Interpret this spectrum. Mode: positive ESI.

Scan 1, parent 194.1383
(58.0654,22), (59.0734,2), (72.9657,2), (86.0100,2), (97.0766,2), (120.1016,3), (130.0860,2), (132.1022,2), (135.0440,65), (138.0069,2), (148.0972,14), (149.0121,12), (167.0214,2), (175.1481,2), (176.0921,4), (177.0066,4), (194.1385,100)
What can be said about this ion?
Tentative composition C8H20NO4+. This scan alone may not settle the call. RT 0.6 min.

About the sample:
Source: Ceratotherium simum
Acquired on: Q Exactive
Run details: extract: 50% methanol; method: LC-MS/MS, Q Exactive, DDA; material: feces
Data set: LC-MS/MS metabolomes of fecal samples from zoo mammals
Keywords: Feces
